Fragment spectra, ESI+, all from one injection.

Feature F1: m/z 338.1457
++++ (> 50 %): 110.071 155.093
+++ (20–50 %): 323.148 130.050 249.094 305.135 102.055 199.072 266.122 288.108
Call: Fragments with one fitting formula: 102.055 C4H8NO2+. tR 2.1 min.

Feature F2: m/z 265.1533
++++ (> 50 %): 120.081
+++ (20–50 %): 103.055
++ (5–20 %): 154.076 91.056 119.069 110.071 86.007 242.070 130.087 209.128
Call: Likely formula C14H20N2O3 ([M+H]+, ion C14H21N2O3+). Confidence 0.74. tR 2.2 min.
Structure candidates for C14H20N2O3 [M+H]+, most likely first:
- CCOC(=O)C(C)NC(=O)C(N)Cc1ccccc1 13%
- CC(NC(=O)C(N)Cc1ccccc1)C(C)C(=O)O 6%
- not listed 81%
Annotated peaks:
- 91.056 C7H7+
- 103.055 C8H7+
- 119.069 C5H11O3+
- 120.081 C8H10N+
- 130.087 C6H12NO2+
- 209.128 C11H17N2O2+ (loss of C3H4O)

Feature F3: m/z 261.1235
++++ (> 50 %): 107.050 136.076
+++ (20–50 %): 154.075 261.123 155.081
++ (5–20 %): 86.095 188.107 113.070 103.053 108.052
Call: Likely cyclo(tyrosyl-prolyl), O=C1NC(Cc2ccc(O)cc2)C(=O)N2CCCC12 or a close isomer (C14H16N2O3, [M+H]+). Confidence 0.79. tR 2.4 min.
Structure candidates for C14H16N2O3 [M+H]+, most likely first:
- cyclo(tyrosyl-prolyl), O=C1NC(Cc2ccc(O)cc2)C(=O)N2CCCC12 79%
- O=C1NC2CCCN(C2=O)C1Cc1ccc(O)cc1 9%
- not listed 12%
Annotated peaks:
- 86.095 C5H12N+
- 103.053 C8H7+
- 107.050 C7H7O+
- 113.070 C5H9N2O+
- 136.076 C8H10NO+
- 155.081 C7H11N2O2+
- 188.107 C12H14NO+ (loss of C2H3NO2)
- 261.123 C14H17N2O3+ (precursor)

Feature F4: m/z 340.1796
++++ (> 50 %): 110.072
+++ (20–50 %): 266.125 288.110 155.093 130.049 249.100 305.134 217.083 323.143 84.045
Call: No confident match or formula. tR 2.4 min.

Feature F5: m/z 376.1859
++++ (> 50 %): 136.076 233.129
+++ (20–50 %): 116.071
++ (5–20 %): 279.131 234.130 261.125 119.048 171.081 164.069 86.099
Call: Ion formula probably C19H26N3O5+. Confidence 0.54. tR 2.4 min.
Structure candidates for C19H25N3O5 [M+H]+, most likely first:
- Tyr-Pro-Pro, NC(Cc1ccc(O)cc1)C(=O)N1CCCC1C(=O)N1CCCC1C(=O)O 37%
- Pro-Tyr-Pro, O=C(NC(Cc1ccc(O)cc1)C(=O)N1CCCC1C(=O)O)C1CCCN1 7%
- not listed 56%
Annotated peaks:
- 116.071 C5H10NO2+
- 119.048 C8H7O+
- 136.076 C8H10NO+
- 171.081 C12H11O+
- 233.129 C13H17N2O2+
- 261.125 C14H17N2O3+
- 279.131 C14H19N2O4+ (loss of C5H7NO)

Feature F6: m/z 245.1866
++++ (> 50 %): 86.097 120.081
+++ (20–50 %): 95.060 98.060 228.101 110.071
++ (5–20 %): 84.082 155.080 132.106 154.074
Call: Ion formula probably C12H25N2O3+. A better scan would help confirm this. Confidence 0.72. tR 2.6 min.
Annotated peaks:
- 84.082 C5H10N+
- 86.097 C5H12N+
- 95.060 C5H7N2+
- 98.060 C5H8NO+
- 120.081 C8H10N+

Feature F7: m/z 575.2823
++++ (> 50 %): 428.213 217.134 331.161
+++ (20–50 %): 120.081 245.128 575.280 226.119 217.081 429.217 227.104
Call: Likely NC(=O)CCC(NC(=O)C1CCCN1C(=O)C1CCCN1C(=O)C(N)Cc1ccccc1)C(=O)NC(CO)C(=O)O or a close isomer (C27H38N6O8, [M+H]+). Class: Polypeptides. Confidence 0.75. tR 2.6 min.
Structure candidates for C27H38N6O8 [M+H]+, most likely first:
- NC(=O)CCC(NC(=O)C1CCCN1C(=O)C1CCCN1C(=O)C(N)Cc1ccccc1)C(=O)NC(CO)C(=O)O 75%
- not listed 25%
Annotated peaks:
- 120.081 C8H10N+
- 217.134 C13H17N2O+
- 226.119 C10H16N3O3+
- 245.128 C14H17N2O2+
- 575.280 C27H39N6O8+ (precursor)

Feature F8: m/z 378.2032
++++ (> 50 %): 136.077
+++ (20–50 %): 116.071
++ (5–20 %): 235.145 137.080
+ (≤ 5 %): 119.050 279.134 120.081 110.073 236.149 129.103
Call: Likely Tyr-Val-Pro, CC(C)C(NC(=O)C(N)Cc1ccc(O)cc1)C(=O)N1CCCC1C(=O)O or a close isomer (C19H27N3O5, [M+H]+). Class: Carboxylic acids and derivatives. Confidence 0.79. tR 2.6 min.
Structure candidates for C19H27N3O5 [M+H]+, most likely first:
- Tyr-Val-Pro, CC(C)C(NC(=O)C(N)Cc1ccc(O)cc1)C(=O)N1CCCC1C(=O)O 79%
- not listed 21%
Annotated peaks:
- 116.071 C5H10NO2+
- 119.050 C8H7O+
- 136.077 C8H10NO+
- 235.145 C13H19N2O2+
- 279.134 C14H19N2O4+ (loss of C5H9NO)

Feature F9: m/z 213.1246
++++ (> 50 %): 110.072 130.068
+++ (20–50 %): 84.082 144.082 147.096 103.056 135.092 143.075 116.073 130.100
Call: Neutral losses: C5H7NO3 to 84.082. Fragments with one fitting formula: 84.082 C5H10N+. Possible markers: 84.082 (lysine or pipecolate immonium). tR 2.7 min.

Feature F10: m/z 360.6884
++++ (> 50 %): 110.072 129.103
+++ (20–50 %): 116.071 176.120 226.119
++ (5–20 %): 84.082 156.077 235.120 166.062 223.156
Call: Fragments with one fitting formula: 116.071 C5H10NO2+, 84.082 C5H10N+. Possible markers: 84.082 (lysine or pipecolate immonium). tR 2.7 min.

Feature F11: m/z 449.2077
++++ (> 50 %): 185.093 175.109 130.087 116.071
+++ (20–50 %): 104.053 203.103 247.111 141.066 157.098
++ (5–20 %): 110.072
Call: Tentatively CSCCC(NC(=O)C(NC(=O)C(N)C(C)O)C(C)O)C(=O)N1CCCC1C(=O)O or a related isomer (C18H32N4O7S, [M+H]+). Class: Carboxylic acids and derivatives. Confidence 0.58. tR 2.7 min.
Structure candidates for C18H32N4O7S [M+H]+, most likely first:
- CSCCC(NC(=O)C(NC(=O)C(N)C(C)O)C(C)O)C(=O)N1CCCC1C(=O)O 58%
- not listed 42%
Annotated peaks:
- 104.053 C4H10NS+
- 110.072 C5H8N3+
- 116.071 C5H10NO2+
- 130.087 C6H12NO2+
- 141.066 C6H9N2O2+
- 157.098 C7H13N2O2+
- 175.109 C7H15N2O3+
- 185.093 C8H13N2O3+
- 203.103 C8H15N2O4+
- 247.111 C10H19N2O3S+

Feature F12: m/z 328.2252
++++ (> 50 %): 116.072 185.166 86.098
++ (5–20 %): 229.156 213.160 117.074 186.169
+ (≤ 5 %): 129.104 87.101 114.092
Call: Likely formula C16H29N3O4 ([M+H]+, ion C16H30N3O4+). Class: Carboxylic acids and derivatives. Confidence 1.00. tR 2.8 min.
Structure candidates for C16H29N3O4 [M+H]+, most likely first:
- Val-Leu-Pro, CC(C)CC(NC(=O)C(N)C(C)C)C(=O)N1CCCC1C(=O)O 25%
- Val-Ile-Pro, CCC(C)C(NC(=O)C(N)C(C)C)C(=O)N1CCCC1C(=O)O 10%
- not listed 65%
Annotated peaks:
- 86.098 C5H12N+
- 116.072 C5H10NO2+
- 185.166 C10H21N2O+
- 213.160 C11H21N2O2+
- 229.156 C11H21N2O3+ (loss of C5H9NO)

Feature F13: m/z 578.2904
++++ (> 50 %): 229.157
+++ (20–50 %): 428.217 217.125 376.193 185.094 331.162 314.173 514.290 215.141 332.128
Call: Likely formula C24H43N5O9S ([M+H]+, ion C24H44N5O9S+). Confidence 0.80. tR 2.8 min.
Annotated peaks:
- 332.128 C13H22N3O5S+

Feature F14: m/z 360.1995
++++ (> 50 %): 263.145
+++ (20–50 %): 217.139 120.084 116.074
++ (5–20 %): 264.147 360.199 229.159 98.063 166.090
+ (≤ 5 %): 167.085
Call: Ion formula probably C16H30N3O4S+. A better scan would help confirm this. Confidence 0.69. tR 3.1 min.
Annotated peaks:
- 120.084 C5H14NS+
- 166.090 C6H16NO2S+
- 217.139 C10H21N2OS+
- 360.199 C16H30N3O4S+ (precursor)

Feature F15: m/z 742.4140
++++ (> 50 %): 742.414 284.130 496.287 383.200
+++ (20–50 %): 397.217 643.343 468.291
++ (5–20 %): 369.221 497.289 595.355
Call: Candidate ion formulas, none certain: C41H60NO11+, score 0.12. tR 3.1 min.

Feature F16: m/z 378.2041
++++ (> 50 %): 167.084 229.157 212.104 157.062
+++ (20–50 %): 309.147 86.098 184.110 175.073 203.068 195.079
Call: Fragments with one fitting formula: 86.098 C5H12N+. Possible markers: 86.098 (leucine or isoleucine immonium). tR 3.5 min.

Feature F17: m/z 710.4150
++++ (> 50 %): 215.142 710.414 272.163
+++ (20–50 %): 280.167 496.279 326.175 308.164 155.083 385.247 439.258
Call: Tentatively CC(C)CC(NC(=O)C(NC(=O)C1CCCN1C(=O)C(N)CCC(=O)O)C(C)C)C(=O)NCC(=O)N1CCCC1C(=O)NC(C(=O)O)C(C)C or a related isomer (C33H55N7O10, [M+H]+). Class: Polypeptides. Confidence 0.65. tR 3.5 min.
Structure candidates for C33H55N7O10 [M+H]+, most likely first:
- CC(C)CC(NC(=O)C(NC(=O)C1CCCN1C(=O)C(N)CCC(=O)O)C(C)C)C(=O)NCC(=O)N1CCCC1C(=O)NC(C(=O)O)C(C)C 65%
- not listed 35%
Annotated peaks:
- 155.083 C7H11N2O2+
- 710.414 C33H56N7O10+ (precursor)

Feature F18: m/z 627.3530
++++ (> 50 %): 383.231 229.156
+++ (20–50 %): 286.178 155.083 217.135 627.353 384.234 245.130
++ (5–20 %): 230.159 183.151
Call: Likely formula C32H46N6O7 ([M+H]+, ion C32H47N6O7+). Class: Polypeptides. A better scan would help confirm this. Confidence 0.92. tR 3.7 min.
Structure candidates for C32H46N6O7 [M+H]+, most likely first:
- Isoleucine, L-prolyl-phenylalanyl-prolylglycyl-prolyl-, CCC(C)C(NC(=O)C1CCCN1C(=O)CNC(=O)C1CCCN1C(=O)C(Cc1ccccc1)NC(=O)C1CCCN1)C(=O)O 18%
- CC(C)CC(NC(=O)C1CCCN1C(=O)CNC(=O)C1CCCN1C(=O)C(N)Cc1ccccc1)C(=O)N1CCCC1C(=O)O (in silico) 4%
- not listed 78%
Annotated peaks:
- 155.083 C7H11N2O2+
- 183.151 C10H19N2O+
- 217.135 C13H17N2O+
- 245.130 C14H17N2O2+
- 627.353 C32H47N6O7+ (precursor)

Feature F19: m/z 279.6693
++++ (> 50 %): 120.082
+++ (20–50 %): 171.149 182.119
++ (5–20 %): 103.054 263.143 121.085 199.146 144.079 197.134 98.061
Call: Unknown. tR 3.7 min.

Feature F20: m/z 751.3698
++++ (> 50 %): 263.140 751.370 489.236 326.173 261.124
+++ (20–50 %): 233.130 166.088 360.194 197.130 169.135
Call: Likely CC(C)C(NC(=O)C1CCCN1C(=O)C(N)Cc1ccc(O)cc1)C(=O)NC(CCC(=O)O)C(=O)N1CCCC1C(=O)NC(Cc1ccccc1)C(=O)O or a close isomer (C38H50N6O10, [M+H]+). Class: Carboxylic acids and derivatives. Confidence 0.77. tR 3.7 min.
Structure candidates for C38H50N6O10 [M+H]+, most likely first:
- CC(C)C(NC(=O)C1CCCN1C(=O)C(N)Cc1ccc(O)cc1)C(=O)NC(CCC(=O)O)C(=O)N1CCCC1C(=O)NC(Cc1ccccc1)C(=O)O 77%
- not listed 23%
Annotated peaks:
- 166.088 C9H12NO2+
- 169.135 C9H17N2O+
- 197.130 C10H17N2O2+
- 233.130 C13H17N2O2+
- 261.124 C14H17N2O3+
- 751.370 C38H51N6O10+ (precursor)

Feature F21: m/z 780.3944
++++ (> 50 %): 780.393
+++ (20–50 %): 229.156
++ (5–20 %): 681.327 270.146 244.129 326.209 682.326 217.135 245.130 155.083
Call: Ion formula probably C37H55N7NaO10+. Another ion of the same compound would help confirm this. Confidence 0.57. tR 3.8 min.
Annotated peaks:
- 217.135 C13H17N2O+
- 780.393 C37H55N7NaO10+ (precursor)

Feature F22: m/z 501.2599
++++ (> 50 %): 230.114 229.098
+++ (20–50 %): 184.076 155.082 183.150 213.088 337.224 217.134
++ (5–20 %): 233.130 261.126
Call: Unknown. tR 3.8 min.

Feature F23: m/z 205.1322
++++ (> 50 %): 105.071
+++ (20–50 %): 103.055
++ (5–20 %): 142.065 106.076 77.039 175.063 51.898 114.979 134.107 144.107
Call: Ion formula probably C12H17N2O+. A better scan would help confirm this. Confidence 0.52. tR 3.9 min.
Annotated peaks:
- 77.039 C6H5+
- 103.055 C8H7+
- 105.071 C8H9+
- 142.065 C10H8N+ (loss of C2H9NO)

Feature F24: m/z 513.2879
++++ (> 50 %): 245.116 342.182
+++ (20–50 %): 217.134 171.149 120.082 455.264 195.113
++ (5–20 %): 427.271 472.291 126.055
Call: Unknown. tR 3.9 min.

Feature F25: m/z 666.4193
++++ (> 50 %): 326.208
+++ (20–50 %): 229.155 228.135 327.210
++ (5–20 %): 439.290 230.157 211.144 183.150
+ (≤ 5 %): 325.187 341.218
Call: Likely formula C32H55N7O8 ([M+H]+, ion C32H56N7O8+). Class: Polypeptides. Confidence 0.71. tR 3.9 min.
Annotated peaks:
- 183.150 C10H19N2O+
- 211.144 C11H19N2O2+
- 228.135 C10H18N3O3+
- 229.155 C11H21N2O3+

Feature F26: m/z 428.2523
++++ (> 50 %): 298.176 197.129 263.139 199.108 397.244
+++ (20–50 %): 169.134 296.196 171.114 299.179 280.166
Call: Candidate ion formulas, none certain: C24H34N3O4+, score 0.09. tR 4.0 min.

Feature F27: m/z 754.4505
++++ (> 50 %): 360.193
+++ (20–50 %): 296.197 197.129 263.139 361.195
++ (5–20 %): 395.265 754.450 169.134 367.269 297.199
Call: Likely formula C39H59N7O8 ([M+H]+, ion C39H60N7O8+). Class: Polypeptides. Confidence 0.89. tR 4.0 min.
Structure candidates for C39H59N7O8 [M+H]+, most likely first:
- CC(C)C(N)C(=O)N1CCCC1C(=O)NC(C(=O)NC(C(=O)N1CCCC1C(=O)N1CCCC1C(=O)NC(Cc1ccccc1)C(=O)O)C(C)C)C(C)C (in silico) 12%
- not listed 88%
Annotated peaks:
- 169.134 C9H17N2O+
- 197.129 C10H17N2O2+
- 263.139 C14H19N2O3+
- 296.197 C15H26N3O3+
- 754.450 C39H60N7O8+ (precursor)

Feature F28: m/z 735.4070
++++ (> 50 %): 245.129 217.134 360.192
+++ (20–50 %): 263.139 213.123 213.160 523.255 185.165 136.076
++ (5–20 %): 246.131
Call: Tentatively CC(C)CC(N)C(=O)NC(C(=O)NC(Cc1ccc(O)cc1)C(=O)N1CCCC1C(=O)NC(Cc1ccccc1)C(=O)N1CCCC1C(=O)O)C(C)C or a related isomer (C39H54N6O8, [M+H]+). Class: Polypeptides. Confidence 0.52. tR 4.1 min.
Structure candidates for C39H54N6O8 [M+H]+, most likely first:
- CC(C)CC(N)C(=O)NC(C(=O)NC(Cc1ccc(O)cc1)C(=O)N1CCCC1C(=O)NC(Cc1ccccc1)C(=O)N1CCCC1C(=O)O)C(C)C 38%
- CCC(C)C(NC(=O)C(N)C(C)C)C(=O)NC(Cc1ccc(O)cc1)C(=O)N1CCCC1C(=O)NC(Cc1ccccc1)C(=O)N1CCCC1C(=O)O (in silico) 3%
- not listed 59%
Annotated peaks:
- 136.076 C8H10NO+
- 185.165 C10H21N2O+
- 213.123 C10H17N2O3+
- 213.160 C11H21N2O2+
- 217.134 C13H17N2O+
- 245.129 C14H17N2O2+
- 263.139 C14H19N2O3+

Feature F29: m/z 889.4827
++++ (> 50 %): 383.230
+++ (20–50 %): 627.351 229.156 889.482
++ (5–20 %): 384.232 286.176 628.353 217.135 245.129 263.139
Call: Tentatively CCC(C)C(NC(=O)C1CCCN1C(=O)CNC(=O)C1CCCN1C(=O)C(Cc1ccccc1)NC(=O)C1CCCN1C(=O)C(Cc1ccc(O)cc1)NC(=O)C(N)C(C)C)C(=O)O or a related isomer (C46H64N8O10, [M+H]+). Class: Carboxylic acids and derivatives. Confidence 0.51. tR 4.1 min.
Structure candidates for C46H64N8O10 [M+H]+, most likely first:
- CCC(C)C(NC(=O)C1CCCN1C(=O)CNC(=O)C1CCCN1C(=O)C(Cc1ccccc1)NC(=O)C1CCCN1C(=O)C(Cc1ccc(O)cc1)NC(=O)C(N)C(C)C)C(=O)O 38%
- not listed 62%
Annotated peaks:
- 217.135 C13H17N2O+
- 229.156 C11H21N2O3+
- 889.482 C46H65N8O10+ (precursor)

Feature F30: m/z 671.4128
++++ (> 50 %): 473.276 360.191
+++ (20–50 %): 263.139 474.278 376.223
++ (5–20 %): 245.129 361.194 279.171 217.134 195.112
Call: Tentatively CC(C)CC(NC(=O)C(Cc1ccccc1)NC(=O)C1CCCN1C(=O)C1CCCN1C(=O)C(NC(=O)C(N)C(C)C)C(C)C)C(=O)O or a related isomer (C35H54N6O7, [M+H]+). Class: Polypeptides. Confidence 0.56. tR 4.1 min.
Structure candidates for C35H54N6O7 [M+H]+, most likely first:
- CC(C)CC(NC(=O)C(Cc1ccccc1)NC(=O)C1CCCN1C(=O)C1CCCN1C(=O)C(NC(=O)C(N)C(C)C)C(C)C)C(=O)O 56%
- CCC(C)C(NC(=O)C(Cc1ccccc1)NC(=O)C1CCCN1C(=O)C1CCCN1C(=O)C(NC(=O)C(N)C(C)C)C(C)C)C(=O)O (in silico) 5%
- not listed 39%
Annotated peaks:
- 195.112 C10H15N2O2+
- 217.134 C13H17N2O+
- 245.129 C14H17N2O2+
- 263.139 C14H19N2O3+
- 279.171 C15H23N2O3+

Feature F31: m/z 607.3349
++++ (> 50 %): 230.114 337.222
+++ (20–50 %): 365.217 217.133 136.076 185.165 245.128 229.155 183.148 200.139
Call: Unknown. tR 4.1 min.

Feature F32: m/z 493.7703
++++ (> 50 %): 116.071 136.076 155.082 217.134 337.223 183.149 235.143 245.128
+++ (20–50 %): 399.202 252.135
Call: Fragments with one fitting formula: 116.071 C5H10NO2+. tR 4.2 min.

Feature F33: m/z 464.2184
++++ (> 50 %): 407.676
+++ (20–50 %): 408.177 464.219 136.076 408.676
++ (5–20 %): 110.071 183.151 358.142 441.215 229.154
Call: Unknown. tR 4.2 min.

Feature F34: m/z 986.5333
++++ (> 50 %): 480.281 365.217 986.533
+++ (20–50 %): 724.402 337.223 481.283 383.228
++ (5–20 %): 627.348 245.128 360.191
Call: Tentatively CCC(C)C(NC(=O)C1CCCN1C(=O)CNC(=O)C1CCCN1C(=O)C(Cc1ccccc1)NC(=O)C1CCCN1C(=O)C(Cc1ccc(O)cc1)NC(=O)C(N)C(C)C)C(=O)N1CCCC1C(=O)O or a related isomer (C51H71N9O11, [M+H]+). Class: Carboxylic acids and derivatives. Confidence 0.53. tR 4.2 min.
Structure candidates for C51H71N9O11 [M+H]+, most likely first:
- CCC(C)C(NC(=O)C1CCCN1C(=O)CNC(=O)C1CCCN1C(=O)C(Cc1ccccc1)NC(=O)C1CCCN1C(=O)C(Cc1ccc(O)cc1)NC(=O)C(N)C(C)C)C(=O)N1CCCC1C(=O)O 53%
- CC(C)CC(NC(=O)C1CCCN1C(=O)CNC(=O)C1CCCN1C(=O)C(Cc1ccccc1)NC(=O)C1CCCN1C(=O)C(Cc1ccc(O)cc1)NC(=O)C(N)C(C)C)C(=O)N1CCCC1C(=O)O (in silico) 3%
- not listed 44%

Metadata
Source given for the study: environmental samples
MS platform: maXis
Preparation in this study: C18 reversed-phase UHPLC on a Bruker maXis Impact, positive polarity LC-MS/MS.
Sample metadata: setting: cave; material: bacterial isolate
Dataset: Cave Bacteria Metabolic Profiling
Accession: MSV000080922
